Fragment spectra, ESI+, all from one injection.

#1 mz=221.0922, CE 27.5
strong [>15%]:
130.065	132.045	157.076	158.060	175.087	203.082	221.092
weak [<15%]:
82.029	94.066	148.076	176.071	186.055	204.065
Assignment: Neutral losses: H2O to 203.082, CH2O2 to 175.087, CH2O2 + H2O to 157.076. Tentatively Oxindolylalanine, NC(CC1C(=O)Nc2ccccc21)C(=O)O (C11H12N2O3, [M+H]+). Confidence 0.64.
Possible structures for C11H12N2O3 [M+H]+ (probability): Oxindolylalanine, NC(CC1C(=O)Nc2ccccc21)C(=O)O 64%; O=C(O)C1CC2c3ccccc3NOC2N1 4%; 2-(3-amino-2-oxo-3,4-dihydro-1H-quinolin-4-yl)acetic acid, NC1C(=O)Nc2ccccc2C1CC(=O)O 4%; O=C(O)C1CC2(O)c3ccccc3NC2N1 3%; other 25%

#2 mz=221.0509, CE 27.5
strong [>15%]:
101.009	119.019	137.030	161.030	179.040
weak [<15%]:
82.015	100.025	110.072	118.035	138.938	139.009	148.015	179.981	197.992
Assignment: Neutral losses: C2H2O to 179.040, C2H4O2 to 161.030. No confident formula. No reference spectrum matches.

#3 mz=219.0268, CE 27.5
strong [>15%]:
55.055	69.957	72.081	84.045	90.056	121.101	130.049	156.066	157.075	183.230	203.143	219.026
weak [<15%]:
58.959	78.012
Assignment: Fragments with one fitting formula: 90.056 C3H8NO2+. No confident formula. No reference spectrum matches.

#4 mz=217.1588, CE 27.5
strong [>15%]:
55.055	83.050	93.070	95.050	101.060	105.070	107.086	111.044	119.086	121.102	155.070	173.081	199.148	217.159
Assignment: Neutral losses: H2O to 199.148. Composition C15H21O+; not identified further. Confidence 0.99.

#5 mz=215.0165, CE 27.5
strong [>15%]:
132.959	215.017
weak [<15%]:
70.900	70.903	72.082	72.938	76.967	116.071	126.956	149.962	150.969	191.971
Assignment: Reads as inorganic or metal-containing ion. Confidence 0.65.

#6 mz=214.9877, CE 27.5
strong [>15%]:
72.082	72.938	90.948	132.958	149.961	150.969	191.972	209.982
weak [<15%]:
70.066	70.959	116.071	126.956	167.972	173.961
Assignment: Reads as inorganic or metal-containing ion. Confidence 0.80.

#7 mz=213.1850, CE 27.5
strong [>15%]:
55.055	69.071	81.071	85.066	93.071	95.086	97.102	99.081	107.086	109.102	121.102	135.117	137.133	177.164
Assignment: Neutral losses: 2 H2O to 177.164. C13H25O2+; most likely C13H24O2 as [M+H]+. No structure assigned. Confidence 0.89.

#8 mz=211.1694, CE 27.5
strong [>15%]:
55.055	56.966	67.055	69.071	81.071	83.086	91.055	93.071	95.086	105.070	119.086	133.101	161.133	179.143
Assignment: Neutral losses: CH4O to 179.143. Tentatively the lipid FA 12:2 methyl ester (C13H22O2, [M+H]+). Confidence 0.52.

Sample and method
Species named by the depositors: Begonia cucullata
Mass spectrometer: Q Exactive
Title: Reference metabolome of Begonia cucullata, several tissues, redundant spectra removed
